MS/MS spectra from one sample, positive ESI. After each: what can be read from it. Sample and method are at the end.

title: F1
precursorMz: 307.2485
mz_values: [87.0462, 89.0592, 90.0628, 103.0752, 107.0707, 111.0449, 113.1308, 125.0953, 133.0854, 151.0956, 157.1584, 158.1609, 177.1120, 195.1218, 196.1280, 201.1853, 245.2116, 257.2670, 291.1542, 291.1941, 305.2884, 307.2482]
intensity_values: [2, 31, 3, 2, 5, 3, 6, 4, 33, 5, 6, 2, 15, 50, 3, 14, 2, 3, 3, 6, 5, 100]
ann: [null, "C4H9O2+", null, "C5H11O2+", "C4H11O3+", "C6H7O2+ (C10H28O3 lost)", null, "C8H13O+ (C8H22O4 lost)", "C6H13O3+ (C10H22O2 lost)", "C6H15O4+ (C10H20O lost)", "C10H21O+ (C6H14O4 lost)", null, "C8H17O4+ (C8H18O lost)", "C8H19O5+ (C8H16 lost)", null, "C12H25O2+ (C4H10O3 lost)", "C14H29O3+ (C2H6O2 lost)", null, null, null, null, "precursor"]
Tentatively CCCCCCCCOCCOCCOCCOCCO (C16H34O5, [M+H]+). Likely class: Organooxygen compounds. Estimated probability 0.56. Retention time: 5.4 min.
Chance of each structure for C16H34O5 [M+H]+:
56% CCCCCCCCOCCOCCOCCOCCO
44% other

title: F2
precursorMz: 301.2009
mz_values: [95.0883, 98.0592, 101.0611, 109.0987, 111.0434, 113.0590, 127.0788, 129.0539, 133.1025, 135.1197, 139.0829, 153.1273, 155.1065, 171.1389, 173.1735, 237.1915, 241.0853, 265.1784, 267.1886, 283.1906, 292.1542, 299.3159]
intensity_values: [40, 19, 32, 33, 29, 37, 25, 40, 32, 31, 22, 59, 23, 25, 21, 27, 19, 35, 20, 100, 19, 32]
Ion formula probably C16H29O5+. Retention time: 5.2 min.

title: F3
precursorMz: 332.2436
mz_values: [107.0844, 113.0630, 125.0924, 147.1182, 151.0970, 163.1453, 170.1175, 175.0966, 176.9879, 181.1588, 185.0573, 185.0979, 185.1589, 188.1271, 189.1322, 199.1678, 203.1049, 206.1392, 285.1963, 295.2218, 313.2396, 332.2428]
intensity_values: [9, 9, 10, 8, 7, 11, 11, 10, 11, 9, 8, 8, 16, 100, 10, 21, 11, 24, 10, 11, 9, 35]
ann: [null, null, null, null, "C6H15O4+ (C11H19NO lost)", null, "C9H16NO2+ (C8H18O3 lost)", "C8H15O4+ (C9H19NO lost)", null, "C12H21O+ (C5H13NO4 lost)", null, null, null, "C9H18NO3+ (C8H16O2 lost)", null, null, null, "C9H20NO4+ (C8H14O lost)", null, null, null, "precursor"]
Ion formula probably C17H34NO5+. Estimated probability 0.57. Retention time: 5.3 min.

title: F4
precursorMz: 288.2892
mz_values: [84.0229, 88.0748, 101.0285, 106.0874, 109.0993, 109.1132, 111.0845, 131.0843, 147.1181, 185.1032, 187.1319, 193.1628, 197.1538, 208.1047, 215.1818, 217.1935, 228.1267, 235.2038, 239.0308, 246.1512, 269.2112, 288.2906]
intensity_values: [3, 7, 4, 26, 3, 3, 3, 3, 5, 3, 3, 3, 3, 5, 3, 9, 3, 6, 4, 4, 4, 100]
Ion formula probably C17H38NO2+. Retention time: 5.2 min.

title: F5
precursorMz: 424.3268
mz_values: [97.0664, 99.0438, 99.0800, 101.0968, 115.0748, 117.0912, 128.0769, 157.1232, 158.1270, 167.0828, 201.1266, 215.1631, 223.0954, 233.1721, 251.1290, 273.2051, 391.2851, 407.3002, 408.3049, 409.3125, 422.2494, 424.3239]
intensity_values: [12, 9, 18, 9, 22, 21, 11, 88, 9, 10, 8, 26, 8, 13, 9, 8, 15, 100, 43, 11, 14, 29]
ann: [null, "C5H7O2+", "C6H11O+", "C6H13O+", "C6H11O2+", "C6H13O2+", null, "C9H17O2+", null, null, "C14H17O+", "C12H23O3+", null, null, null, null, null, "C21H43O7+ (NH3 lost)", null, null, null, "precursor"]
Ion C21H46NO7+, likely [M+NH4]+ of C21H42O7; structure open. Estimated probability 0.88. Retention time: 5.3 min.
Chance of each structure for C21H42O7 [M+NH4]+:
48% C=CCOCC(C)OCC(C)OCC(C)OCC(C)OCC(C)OCC(C)O
3% 1,5,9,13,17,21,25-heptaoxacyclooctacosane, C1COCCCOCCCOCCCOCCCOCCCOCCCOC1
49% other

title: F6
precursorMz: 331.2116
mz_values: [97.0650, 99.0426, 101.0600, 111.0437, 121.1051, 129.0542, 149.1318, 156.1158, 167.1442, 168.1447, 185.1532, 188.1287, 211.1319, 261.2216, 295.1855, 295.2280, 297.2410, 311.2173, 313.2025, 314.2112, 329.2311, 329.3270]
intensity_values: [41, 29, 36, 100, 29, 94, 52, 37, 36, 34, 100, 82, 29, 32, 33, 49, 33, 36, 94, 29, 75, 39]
Ion C17H31O6+, likely [M+H]+ of C17H30O6; structure open. Retention time: 5.2 min.

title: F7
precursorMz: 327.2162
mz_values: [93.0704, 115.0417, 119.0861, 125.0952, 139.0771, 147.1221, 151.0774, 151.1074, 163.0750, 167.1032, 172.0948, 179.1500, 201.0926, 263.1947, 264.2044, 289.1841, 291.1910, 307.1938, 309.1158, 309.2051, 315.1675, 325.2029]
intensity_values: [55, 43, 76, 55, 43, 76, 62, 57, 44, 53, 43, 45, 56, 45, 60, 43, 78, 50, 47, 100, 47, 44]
Composition C18H31O5+; not identified further. This scan alone may not settle the call. Some main peaks are unassigned, so the spectrum may be mixed. Retention time: 5.1 min.

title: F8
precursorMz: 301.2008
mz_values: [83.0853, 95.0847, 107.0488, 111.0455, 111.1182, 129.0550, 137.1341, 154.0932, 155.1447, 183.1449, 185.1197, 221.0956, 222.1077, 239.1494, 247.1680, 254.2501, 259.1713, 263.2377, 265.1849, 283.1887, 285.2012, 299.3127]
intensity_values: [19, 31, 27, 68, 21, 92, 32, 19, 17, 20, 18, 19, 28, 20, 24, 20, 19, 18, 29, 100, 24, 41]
Ion formula probably C16H29O5+. Retention time: 5.3 min.

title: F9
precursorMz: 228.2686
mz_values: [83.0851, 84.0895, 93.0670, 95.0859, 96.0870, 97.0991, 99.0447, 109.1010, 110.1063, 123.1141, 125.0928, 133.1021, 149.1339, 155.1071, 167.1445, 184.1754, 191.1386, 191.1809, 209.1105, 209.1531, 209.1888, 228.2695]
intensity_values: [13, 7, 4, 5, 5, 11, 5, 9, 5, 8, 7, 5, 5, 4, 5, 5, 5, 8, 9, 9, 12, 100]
Ion formula probably C15H34N+. Retention time: 5.4 min.

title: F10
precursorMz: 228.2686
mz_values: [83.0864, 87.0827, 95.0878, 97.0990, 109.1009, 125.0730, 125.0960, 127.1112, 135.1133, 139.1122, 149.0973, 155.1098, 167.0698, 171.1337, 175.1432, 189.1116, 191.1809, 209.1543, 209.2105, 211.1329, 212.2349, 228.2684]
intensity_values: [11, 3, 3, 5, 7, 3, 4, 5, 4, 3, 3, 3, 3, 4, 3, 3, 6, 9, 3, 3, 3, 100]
Ion formula probably C15H34N+. Retention time: 5.4 min.

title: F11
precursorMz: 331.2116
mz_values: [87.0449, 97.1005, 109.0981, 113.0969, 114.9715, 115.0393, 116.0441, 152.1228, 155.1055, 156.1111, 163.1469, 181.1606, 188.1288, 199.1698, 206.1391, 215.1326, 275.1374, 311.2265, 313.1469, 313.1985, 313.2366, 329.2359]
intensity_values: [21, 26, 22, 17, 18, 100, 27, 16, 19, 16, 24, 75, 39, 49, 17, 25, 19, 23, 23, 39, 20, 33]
Ion formula probably C17H31O6+. Some main peaks are unassigned, so the spectrum may be mixed. Retention time: 5.3 min.

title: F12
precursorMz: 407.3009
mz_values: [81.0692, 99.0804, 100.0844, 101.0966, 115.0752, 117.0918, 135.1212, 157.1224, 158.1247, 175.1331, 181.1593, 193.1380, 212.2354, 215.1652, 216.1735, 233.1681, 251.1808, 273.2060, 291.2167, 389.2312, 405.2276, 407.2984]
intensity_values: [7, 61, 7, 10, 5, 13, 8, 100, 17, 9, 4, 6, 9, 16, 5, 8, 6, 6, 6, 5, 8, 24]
ann: ["C6H9+", "C6H11O+", null, "C6H13O+", "C6H11O2+", "C6H13O2+", null, "C9H17O2+", null, "C9H19O3+", null, null, null, "C12H23O3+ (C9H20O4 lost)", null, null, null, "C15H29O4+ (C6H14O3 lost)", "C15H31O5+ (C6H12O2 lost)", null, null, "precursor"]
Ion C21H43O7+, likely [M+H]+ of C21H42O7; structure open. Likely class: Organooxygen compounds. Estimated probability 0.87. Retention time: 5.3 min.
Chance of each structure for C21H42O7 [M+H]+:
45% C=CCOCC(C)OCC(C)OCC(C)OCC(C)OCC(C)OCC(C)O
55% other

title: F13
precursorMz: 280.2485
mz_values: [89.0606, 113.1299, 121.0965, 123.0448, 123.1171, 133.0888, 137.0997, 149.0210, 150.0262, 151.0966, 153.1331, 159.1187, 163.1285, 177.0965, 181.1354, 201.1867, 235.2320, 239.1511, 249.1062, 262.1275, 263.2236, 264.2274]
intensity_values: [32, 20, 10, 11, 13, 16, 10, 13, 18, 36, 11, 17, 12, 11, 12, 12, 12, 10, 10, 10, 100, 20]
Ion formula probably C14H34NO4+. Retention time: 5.4 min.

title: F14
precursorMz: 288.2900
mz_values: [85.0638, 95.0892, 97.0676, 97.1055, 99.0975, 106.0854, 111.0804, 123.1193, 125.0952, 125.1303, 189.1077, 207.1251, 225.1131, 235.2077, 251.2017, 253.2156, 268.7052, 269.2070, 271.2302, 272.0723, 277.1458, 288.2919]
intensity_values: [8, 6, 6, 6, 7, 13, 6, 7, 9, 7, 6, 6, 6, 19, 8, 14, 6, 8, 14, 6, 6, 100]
Ion formula probably C17H38NO2+. Retention time: 5.2 min.

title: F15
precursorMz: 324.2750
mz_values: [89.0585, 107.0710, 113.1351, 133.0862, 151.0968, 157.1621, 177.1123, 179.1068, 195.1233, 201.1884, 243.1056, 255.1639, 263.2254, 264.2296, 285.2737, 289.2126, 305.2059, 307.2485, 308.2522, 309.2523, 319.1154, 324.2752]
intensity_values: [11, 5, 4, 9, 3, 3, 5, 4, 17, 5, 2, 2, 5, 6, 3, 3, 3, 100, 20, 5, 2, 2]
ann: [null, "C4H11O3+", null, "C6H13O3+ (C10H25NO2 lost)", null, null, "C8H17O4+ (C8H21NO lost)", null, "C8H19O5+ (C8H19N lost)", null, null, null, null, null, null, null, null, "C16H35O5+ (NH3 lost)", null, null, null, "precursor"]
Ion C16H38NO5+, likely [M+NH4]+ of C16H34O5; structure open. This scan alone may not settle the call. Estimated probability 0.71. Retention time: 5.4 min.
Chance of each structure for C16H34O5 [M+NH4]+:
33% CCCCCCCCOCCOCCOCCOCCO
67% other

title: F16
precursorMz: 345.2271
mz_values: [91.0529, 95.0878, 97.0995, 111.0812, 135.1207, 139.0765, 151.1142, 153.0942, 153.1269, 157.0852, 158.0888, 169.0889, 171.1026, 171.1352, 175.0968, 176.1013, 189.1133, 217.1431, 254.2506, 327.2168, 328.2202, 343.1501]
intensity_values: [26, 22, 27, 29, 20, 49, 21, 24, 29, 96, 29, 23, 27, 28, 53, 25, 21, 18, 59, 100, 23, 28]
Ion formula probably C18H33O6+. Retention time: 5.3 min.

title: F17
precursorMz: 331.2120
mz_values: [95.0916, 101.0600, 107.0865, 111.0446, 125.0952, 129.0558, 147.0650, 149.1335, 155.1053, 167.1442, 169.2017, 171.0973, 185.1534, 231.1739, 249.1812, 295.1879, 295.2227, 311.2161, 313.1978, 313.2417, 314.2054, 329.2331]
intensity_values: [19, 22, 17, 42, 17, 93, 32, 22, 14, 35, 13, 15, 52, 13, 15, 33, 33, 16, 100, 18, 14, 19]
Composition C17H31O6+; not identified further. This scan alone may not settle the call. Retention time: 5.2 min.

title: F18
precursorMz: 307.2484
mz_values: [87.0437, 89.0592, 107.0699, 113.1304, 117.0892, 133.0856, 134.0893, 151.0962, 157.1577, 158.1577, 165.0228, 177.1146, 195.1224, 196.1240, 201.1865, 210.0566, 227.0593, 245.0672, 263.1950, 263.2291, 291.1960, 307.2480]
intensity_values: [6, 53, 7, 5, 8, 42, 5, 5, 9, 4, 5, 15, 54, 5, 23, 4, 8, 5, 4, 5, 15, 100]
ann: ["C4H7O2+", "C4H9O2+", "C4H11O3+", null, null, "C6H13O3+ (C10H22O2 lost)", null, "C6H15O4+ (C10H20O lost)", "C10H21O+ (C6H14O4 lost)", null, null, null, "C8H19O5+ (C8H16 lost)", null, null, null, null, null, null, null, null, "precursor"]
Ion C16H35O5+, likely [M+H]+ of C16H34O5; structure open. Likely class: Organooxygen compounds. This scan alone may not settle the call. Estimated probability 0.83. Retention time: 5.5 min.
Chance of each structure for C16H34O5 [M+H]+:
41% CCCCCCCCOCCOCCOCCOCCO
3% 2-[2-[2-[2-(3-methylheptoxy)ethoxy]ethoxy]ethoxy]ethanol, CCCCC(C)CCOCCOCCOCCOCCO
3% 2-[2-[2-[2-(2-methylheptoxy)ethoxy]ethoxy]ethoxy]ethanol, CCCCCC(C)COCCOCCOCCOCCO
53% other

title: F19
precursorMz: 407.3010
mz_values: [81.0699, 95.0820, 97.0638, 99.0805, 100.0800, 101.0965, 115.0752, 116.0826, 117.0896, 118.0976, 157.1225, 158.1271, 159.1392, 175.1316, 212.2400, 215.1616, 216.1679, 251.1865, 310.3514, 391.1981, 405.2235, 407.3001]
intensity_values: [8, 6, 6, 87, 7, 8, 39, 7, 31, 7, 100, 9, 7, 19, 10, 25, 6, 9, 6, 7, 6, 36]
ann: ["C6H9+", null, "C6H9O+", "C6H11O+", null, "C6H13O+", "C6H11O2+", null, null, null, "C9H17O2+", null, null, null, null, null, null, "C12H27O5+ (C9H16O2 lost)", null, null, null, "precursor"]
Ion C21H43O7+, likely [M+H]+ of C21H42O7; structure open. Likely class: Organooxygen compounds. Estimated probability 0.88. Retention time: 5.3 min.
Chance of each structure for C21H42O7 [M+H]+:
45% C=CCOCC(C)OCC(C)OCC(C)OCC(C)OCC(C)OCC(C)O
55% other

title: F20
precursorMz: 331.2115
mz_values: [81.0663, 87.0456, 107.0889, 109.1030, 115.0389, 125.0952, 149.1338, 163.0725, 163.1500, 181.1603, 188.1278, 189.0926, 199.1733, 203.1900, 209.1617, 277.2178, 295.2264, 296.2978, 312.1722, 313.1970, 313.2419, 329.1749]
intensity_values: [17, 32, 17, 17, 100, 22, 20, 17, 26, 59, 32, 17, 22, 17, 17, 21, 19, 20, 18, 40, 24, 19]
Ion formula probably C17H31O6+. Some main peaks are unassigned, so the spectrum may be mixed. Retention time: 5.3 min.

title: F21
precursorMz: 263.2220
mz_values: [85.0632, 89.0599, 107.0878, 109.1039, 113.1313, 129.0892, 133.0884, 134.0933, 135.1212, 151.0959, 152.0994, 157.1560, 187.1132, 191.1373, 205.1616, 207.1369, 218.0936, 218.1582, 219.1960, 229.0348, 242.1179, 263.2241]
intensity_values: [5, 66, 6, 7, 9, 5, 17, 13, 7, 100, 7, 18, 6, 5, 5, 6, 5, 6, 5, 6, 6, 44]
ann: [null, null, null, null, null, null, null, null, null, "C6H15O4+ (C8H16 lost)", null, null, null, null, null, null, null, null, "C12H27O3+ (C2H4O lost)", null, null, "precursor"]
Ion C14H31O4+, likely [M+H]+ of C14H30O4; structure open. This scan alone may not settle the call. Estimated probability 0.89. Retention time: 5.4 min.
Chance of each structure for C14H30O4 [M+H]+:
31% 2-[2-(2-octoxyethoxy)ethoxy]ethanol, CCCCCCCCOCCOCCOCCO
3% 2-[2-[2-(2-ethylhexoxy)ethoxy]ethoxy]ethanol, CCCCC(CC)COCCOCCOCCO
66% other

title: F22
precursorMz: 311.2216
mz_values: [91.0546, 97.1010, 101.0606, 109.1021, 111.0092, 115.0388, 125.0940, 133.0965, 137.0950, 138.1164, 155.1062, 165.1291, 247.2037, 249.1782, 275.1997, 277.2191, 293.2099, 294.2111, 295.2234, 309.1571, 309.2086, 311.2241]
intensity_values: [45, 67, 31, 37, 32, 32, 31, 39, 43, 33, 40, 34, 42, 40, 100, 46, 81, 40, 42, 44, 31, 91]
Mass differences fit H2O to 293.2099, 2 H2O to 275.1997, CH2O2 + H2O to 247.2037. Tentative formulas, best first: C18H31O4+, score 0.86. Under C18H31O4+: fragments: 293.2099 C18H29O3+, 275.1997 C18H27O2+, 155.1062 C9H15O2+, 115.0388 C5H7O3+, 109.1021 C8H13+, 101.0606 C5H9O2+, 97.1010 C7H13+, 91.0546 C7H7+. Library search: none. Retention time: 5.3 min.

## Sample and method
Listed for the study as a whole: Homo sapiens, environmental samples
Instrument: maXis
Preparation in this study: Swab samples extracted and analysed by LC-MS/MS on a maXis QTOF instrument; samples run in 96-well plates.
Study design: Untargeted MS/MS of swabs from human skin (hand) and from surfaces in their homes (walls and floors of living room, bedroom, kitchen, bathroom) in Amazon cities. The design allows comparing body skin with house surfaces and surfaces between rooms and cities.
Run details: material: house wall surface
Study: Amazon skin and environmental samples
